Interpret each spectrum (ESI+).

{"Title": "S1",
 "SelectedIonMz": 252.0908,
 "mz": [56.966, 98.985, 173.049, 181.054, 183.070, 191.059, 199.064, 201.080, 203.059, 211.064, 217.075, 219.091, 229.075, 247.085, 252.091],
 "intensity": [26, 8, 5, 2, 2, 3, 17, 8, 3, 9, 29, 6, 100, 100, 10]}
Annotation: Reads as metal adduct ion. Collision energy 27.5.

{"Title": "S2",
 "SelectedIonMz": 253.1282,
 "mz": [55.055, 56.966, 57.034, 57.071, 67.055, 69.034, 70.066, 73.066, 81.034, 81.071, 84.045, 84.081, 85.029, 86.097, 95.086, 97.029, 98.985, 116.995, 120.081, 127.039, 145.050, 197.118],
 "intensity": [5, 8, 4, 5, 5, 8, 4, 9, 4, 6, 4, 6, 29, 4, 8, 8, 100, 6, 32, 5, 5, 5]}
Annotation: By mass alone: 120.081 C8H10N+, 97.029 C5H5O2+, 84.081 C5H10N+, 81.071 C6H9+. Possible markers: 120.081 (phenylalanine immonium). Formula: undetermined. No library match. Collision energy 27.5.

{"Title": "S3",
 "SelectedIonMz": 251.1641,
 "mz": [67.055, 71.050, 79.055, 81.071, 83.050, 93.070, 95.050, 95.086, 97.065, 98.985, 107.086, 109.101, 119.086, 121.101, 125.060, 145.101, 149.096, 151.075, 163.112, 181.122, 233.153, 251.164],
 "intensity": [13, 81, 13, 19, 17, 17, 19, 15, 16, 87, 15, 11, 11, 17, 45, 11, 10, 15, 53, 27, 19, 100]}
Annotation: C15H23O3+; most likely C15H22O3 as [M+H]+. No structure assigned. Collision energy 27.5.
Peak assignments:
  251.164: C15H23O3+ precursor
  233.153: C15H21O2+
  181.122: C11H17O2+
  163.112: C11H15O+
  151.075: C9H11O2+
  149.096: C10H13O+
  145.101: C11H13+
  125.060: C7H9O2+
  121.101: C9H13+
  119.086: C9H11+
  109.101: C8H13+
  107.086: C8H11+
  97.065: C6H9O+
  95.086: C7H11+
  95.050: C6H7O+
  93.070: C7H9+
  83.050: C5H7O+
  81.071: C6H9+
  79.055: C6H7+
  71.050: C4H7O+
  67.055: C5H7+

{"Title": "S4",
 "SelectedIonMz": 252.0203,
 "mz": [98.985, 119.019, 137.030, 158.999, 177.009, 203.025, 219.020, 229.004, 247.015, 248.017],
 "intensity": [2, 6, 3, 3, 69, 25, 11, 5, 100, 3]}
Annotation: Reads as metal adduct ion. Collision energy 27.5.

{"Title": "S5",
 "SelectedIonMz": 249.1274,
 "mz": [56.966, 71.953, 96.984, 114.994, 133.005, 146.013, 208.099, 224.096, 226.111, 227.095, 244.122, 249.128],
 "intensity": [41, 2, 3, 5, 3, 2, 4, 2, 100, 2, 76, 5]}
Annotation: Reads as calcium adduct ion (CaC12H21N2O+). Collision energy 27.5.

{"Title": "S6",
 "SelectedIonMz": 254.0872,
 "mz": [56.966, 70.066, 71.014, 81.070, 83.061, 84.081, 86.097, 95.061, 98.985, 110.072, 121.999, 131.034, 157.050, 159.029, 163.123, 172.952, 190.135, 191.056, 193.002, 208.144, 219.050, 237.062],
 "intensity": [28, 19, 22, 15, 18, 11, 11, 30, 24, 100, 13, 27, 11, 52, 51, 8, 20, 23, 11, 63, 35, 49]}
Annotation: C8H16NO8+; most likely C8H12O8 as [M+NH4]+. No structure assigned. Collision energy 27.5.

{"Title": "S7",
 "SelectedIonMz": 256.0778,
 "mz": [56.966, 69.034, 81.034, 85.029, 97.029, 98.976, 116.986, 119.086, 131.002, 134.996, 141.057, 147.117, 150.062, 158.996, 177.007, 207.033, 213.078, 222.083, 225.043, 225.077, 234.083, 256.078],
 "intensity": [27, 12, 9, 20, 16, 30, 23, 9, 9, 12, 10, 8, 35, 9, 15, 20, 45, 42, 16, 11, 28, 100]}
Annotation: By mass alone: 97.029 C5H5O2+, 85.029 C4H5O2+. Formula: undetermined. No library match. Collision energy 27.5.

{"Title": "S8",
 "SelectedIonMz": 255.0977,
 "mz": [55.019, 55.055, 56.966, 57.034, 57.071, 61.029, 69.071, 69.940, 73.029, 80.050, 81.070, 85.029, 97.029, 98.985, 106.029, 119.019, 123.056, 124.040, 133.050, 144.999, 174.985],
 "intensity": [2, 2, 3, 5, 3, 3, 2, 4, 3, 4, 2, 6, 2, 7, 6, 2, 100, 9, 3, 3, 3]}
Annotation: [M]+ of C11H15N2O5, probably Nicotinamide riboside, NC(=O)c1ccc[n+](C2OC(CO)C(O)C2O)c1. Collision energy 27.5.
Peak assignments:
  124.040: C6H6NO2+
  123.056: C6H7N2O+
  106.029: C6H4NO+
  85.029: C4H5O2+
  57.034: C3H5O+
Chance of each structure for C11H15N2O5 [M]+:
  Nicotinamide riboside, NC(=O)c1ccc[n+](C2OC(CO)C(O)C2O)c1 (0.84)
  other (0.16)

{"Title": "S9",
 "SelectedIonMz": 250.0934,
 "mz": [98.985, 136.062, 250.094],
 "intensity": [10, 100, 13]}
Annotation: C10H12N5O3+; most likely C10H11N5O3 as [M+H]+. No structure assigned. Collision energy 27.5.
Peak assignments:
  250.094: C10H12N5O3+ precursor
  136.062: C5H6N5+
Chance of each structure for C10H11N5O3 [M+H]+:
  Nc1ncnc2c1ncn2C1OC(CO)C2OC21 (0.24)
  2-(6-aminopurin-9-yl)-5-methylideneoxolane-3,4-diol, C=C1OC(n2cnc3c(N)ncnc32)C(O)C1O (0.07)
  Nc1ncnc2c1ncn2C1OC(CO)=CC1O (0.05)
  other (0.64)

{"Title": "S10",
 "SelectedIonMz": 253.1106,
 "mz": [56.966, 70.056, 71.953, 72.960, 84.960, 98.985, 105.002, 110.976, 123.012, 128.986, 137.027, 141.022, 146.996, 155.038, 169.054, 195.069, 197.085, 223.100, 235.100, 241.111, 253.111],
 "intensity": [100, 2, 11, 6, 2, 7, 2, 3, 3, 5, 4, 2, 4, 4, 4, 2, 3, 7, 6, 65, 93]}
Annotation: Reads as calcium adduct ion (CaC12H21O3+). Collision energy 27.5.

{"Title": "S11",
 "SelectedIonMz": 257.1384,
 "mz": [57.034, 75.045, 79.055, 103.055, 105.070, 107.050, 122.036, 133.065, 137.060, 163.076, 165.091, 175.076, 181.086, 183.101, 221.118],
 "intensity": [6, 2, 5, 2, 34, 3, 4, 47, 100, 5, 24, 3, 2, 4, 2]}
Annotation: [M+H]+ of C13H20O5; best candidate, uncertain: 2-[4-(3-Hydroxypropyl)-2-methoxyphenoxy]-1,3-propanediol, COc1cc(CCCO)ccc1OC(CO)CO. Collision energy 27.5.
Peak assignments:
  183.101: C10H15O3+
  165.091: C10H13O2+
  163.076: C10H11O2+
  137.060: C8H9O2+
  133.065: C9H9O+
  105.070: C8H9+
  79.055: C6H7+
  57.034: C3H5O+
Chance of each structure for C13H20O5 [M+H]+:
  2-[4-(3-Hydroxypropyl)-2-methoxyphenoxy]-1,3-propanediol, COc1cc(CCCO)ccc1OC(CO)CO (0.65)
  other (0.35)

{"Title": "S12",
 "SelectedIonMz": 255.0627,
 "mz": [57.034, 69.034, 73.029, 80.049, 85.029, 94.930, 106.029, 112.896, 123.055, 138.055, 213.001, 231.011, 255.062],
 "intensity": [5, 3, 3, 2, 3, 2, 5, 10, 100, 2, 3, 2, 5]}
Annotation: By mass alone: 123.055 C6H7N2O+. Tentative formulas, best first: C11H7N6O2+ (score 0.09, explains 50%). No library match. Collision energy 27.5.

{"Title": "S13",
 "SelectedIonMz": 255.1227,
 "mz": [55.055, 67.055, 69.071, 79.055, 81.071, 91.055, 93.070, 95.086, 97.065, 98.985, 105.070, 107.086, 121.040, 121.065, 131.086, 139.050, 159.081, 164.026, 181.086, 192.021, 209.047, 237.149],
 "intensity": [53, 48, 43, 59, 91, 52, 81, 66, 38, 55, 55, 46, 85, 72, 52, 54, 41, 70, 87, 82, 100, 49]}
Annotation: Composition C13H19O5+; not identified further. Collision energy 27.5.
Peak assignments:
  181.086: C10H13O3+
  159.081: C11H11O+
  131.086: C10H11+
  121.065: C8H9O+
  107.086: C8H11+
  105.070: C8H9+
  97.065: C6H9O+
  95.086: C7H11+
  93.070: C7H9+
  91.055: C7H7+
  81.071: C6H9+
  79.055: C6H7+
  69.071: C5H9+
  67.055: C5H7+
  55.055: C4H7+
Chance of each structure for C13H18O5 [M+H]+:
  CC12OC(C)(C3OOC1O3)C1CCCCC2C1=O (0.14)
  other (0.86)

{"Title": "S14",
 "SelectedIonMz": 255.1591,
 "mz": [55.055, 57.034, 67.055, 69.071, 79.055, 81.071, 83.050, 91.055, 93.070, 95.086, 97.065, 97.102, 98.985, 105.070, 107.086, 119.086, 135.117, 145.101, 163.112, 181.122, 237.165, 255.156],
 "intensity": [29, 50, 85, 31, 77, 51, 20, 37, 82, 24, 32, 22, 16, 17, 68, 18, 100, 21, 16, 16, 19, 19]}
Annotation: C14H23O4+; most likely C14H22O4 as [M+H]+. No structure assigned. Collision energy 27.5.
Peak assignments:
  181.122: C11H17O2+
  163.112: C11H15O+
  145.101: C11H13+
  135.117: C10H15+
  119.086: C9H11+
  107.086: C8H11+
  105.070: C8H9+
  97.102: C7H13+
  97.065: C6H9O+
  95.086: C7H11+
  93.070: C7H9+
  91.055: C7H7+
  83.050: C5H7O+
  81.071: C6H9+
  79.055: C6H7+
  69.071: C5H9+
  67.055: C5H7+
  57.034: C3H5O+
  55.055: C4H7+

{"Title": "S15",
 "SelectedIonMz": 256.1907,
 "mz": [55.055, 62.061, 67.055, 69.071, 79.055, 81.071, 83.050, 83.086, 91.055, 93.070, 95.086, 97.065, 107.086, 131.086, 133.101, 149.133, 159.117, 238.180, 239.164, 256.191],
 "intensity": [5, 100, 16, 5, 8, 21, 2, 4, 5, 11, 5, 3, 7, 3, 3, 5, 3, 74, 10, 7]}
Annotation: Tentatively the lipid NAE 12:2;O (C14H25NO3, [M+H]+). Collision energy 27.5.
Peak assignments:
  256.191: C14H26NO3+ precursor
  239.164: C14H23O3+
  238.180: C14H24NO2+
  149.133: C11H17+
  107.086: C8H11+
  95.086: C7H11+
  93.070: C7H9+
  91.055: C7H7+
  81.071: C6H9+
  79.055: C6H7+
  69.071: C5H9+
  67.055: C5H7+
  62.061: C2H8NO+
  55.055: C4H7+

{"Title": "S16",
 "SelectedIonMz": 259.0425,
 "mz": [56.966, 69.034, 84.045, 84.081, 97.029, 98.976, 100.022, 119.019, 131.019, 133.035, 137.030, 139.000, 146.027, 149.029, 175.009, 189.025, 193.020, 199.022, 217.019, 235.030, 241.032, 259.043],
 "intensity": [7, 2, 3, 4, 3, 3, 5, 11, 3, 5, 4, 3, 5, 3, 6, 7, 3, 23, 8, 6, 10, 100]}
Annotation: Mass differences fit H2O to 241.032, C2H4O2 to 199.022. By mass alone: 97.029 C5H5O2+, 84.045 C4H6NO+. Formula: undetermined. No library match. Collision energy 27.5.

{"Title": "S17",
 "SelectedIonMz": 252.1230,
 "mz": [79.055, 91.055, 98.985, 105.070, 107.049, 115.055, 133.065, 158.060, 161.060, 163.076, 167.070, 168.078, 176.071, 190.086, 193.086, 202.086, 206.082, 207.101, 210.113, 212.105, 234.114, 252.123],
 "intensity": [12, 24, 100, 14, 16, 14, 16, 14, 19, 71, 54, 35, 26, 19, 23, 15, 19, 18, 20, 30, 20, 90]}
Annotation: Composition C13H18NO4+; not identified further. Collision energy 27.5.
Peak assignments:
  252.123: C13H18NO4+ precursor
  234.114: C13H16NO3+
  212.105: C11H16O4+•
  210.113: C11H16NO3+
  207.101: C12H15O3+
  206.082: C11H12NO3+
  202.086: C12H12NO2+
  193.086: C11H13O3+
  190.086: C11H12NO2+
  176.071: C10H10NO2+
  168.078: C9H12O3+•
  167.070: C9H11O3+
  163.076: C10H11O2+
  161.060: C10H9O2+
  158.060: C10H8NO+
  133.065: C9H9O+
  115.055: C9H7+
  107.049: C7H7O+
  105.070: C8H9+
  91.055: C7H7+
  79.055: C6H7+
Chance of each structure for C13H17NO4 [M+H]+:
  COc1cc(CCCO)cc(OC)c1OCC#N (in silico) (0.10)
  2-(hydroxymethyl)-3-(3,4,5-trimethoxyphenyl)propanenitrile, COc1cc(CC(C#N)CO)cc(OC)c1OC (0.05)
  4-hydroxy-2-(3,4,5-trimethoxyphenyl)butanenitrile, COc1cc(C(C#N)CCO)cc(OC)c1OC (0.04)
  3-hydroxy-4-(3,4,5-trimethoxyphenyl)butanenitrile, COc1cc(CC(O)CC#N)cc(OC)c1OC (0.04)
  other (0.77)

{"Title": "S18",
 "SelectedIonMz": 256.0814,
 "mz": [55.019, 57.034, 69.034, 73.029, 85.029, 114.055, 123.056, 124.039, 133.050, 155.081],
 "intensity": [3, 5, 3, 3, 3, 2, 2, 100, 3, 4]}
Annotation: [M]+ of C11H14NO6, probably ribosylnicotinic acid, O=C([O-])c1ccc[n+](C2OC(CO)C(O)C2O)c1. Collision energy 27.5.
Peak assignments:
  124.039: C6H6NO2+ (*[n+]1cccc(C(=O)[O-])c1)
  57.034: C3H5O+
Chance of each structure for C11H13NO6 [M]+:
  ribosylnicotinic acid, O=C([O-])c1ccc[n+](C2OC(CO)C(O)C2O)c1 (0.82)
  other (0.18)

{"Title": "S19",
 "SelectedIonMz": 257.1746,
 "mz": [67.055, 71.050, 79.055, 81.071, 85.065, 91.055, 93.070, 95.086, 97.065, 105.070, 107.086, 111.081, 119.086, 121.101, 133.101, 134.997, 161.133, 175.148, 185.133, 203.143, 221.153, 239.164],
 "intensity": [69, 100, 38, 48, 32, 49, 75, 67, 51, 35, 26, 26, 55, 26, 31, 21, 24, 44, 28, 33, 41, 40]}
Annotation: Mass differences fit H2O to 239.164, 2 H2O to 221.153, 3 H2O to 203.143. By mass alone: 121.101 C9H13+, 111.081 C7H11O+, 107.086 C8H11+, 97.065 C6H9O+, 95.086 C7H11+, 93.070 C7H9+, 85.065 C5H9O+, 81.071 C6H9+. Formula: undetermined. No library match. Collision energy 27.5.

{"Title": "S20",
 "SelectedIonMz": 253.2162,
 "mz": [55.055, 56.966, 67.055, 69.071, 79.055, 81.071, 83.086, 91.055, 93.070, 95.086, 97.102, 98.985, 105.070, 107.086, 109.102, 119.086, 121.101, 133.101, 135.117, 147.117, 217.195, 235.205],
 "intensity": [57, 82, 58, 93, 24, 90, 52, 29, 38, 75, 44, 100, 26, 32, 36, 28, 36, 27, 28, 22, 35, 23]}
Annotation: Composition C16H29O2+; not identified further. Collision energy 27.5.
Peak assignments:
  217.195: C16H25+
  135.117: C10H15+
  133.101: C10H13+
  121.101: C9H13+
  119.086: C9H11+
  109.102: C8H13+
  107.086: C8H11+
  105.070: C8H9+
  97.102: C7H13+
  95.086: C7H11+
  93.070: C7H9+
  91.055: C7H7+
  83.086: C6H11+
  81.071: C6H9+
  79.055: C6H7+
  69.071: C5H9+
  67.055: C5H7+
  55.055: C4H7+

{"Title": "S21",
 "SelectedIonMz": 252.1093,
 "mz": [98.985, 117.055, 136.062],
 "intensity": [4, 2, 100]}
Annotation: [M+H]+ of C10H13N5O3; best candidate, uncertain: Deoxyadenosine, Nc1ncnc2c1ncn2C1CC(O)C(CO)O1. Collision energy 27.5.
Peak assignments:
  136.062: C5H6N5+
Chance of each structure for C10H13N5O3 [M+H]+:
  Deoxyadenosine, Nc1ncnc2c1ncn2C1CC(O)C(CO)O1 (0.56)
  5'-deoxyadenosine, CC1OC(n2cnc3c(N)ncnc32)C(O)C1O (0.05)
  other (0.39)

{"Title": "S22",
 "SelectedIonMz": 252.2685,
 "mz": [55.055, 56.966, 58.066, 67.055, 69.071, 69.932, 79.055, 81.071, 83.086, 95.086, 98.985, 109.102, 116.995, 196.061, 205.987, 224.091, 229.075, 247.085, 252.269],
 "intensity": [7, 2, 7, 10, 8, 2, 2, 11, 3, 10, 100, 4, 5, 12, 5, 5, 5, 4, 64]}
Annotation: By mass alone: 95.086 C7H11+, 81.071 C6H9+. Formula: undetermined. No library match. Collision energy 27.5.

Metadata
Organism listed for the study: Taraxacum mongolicum
MS platform: Q Exactive
Data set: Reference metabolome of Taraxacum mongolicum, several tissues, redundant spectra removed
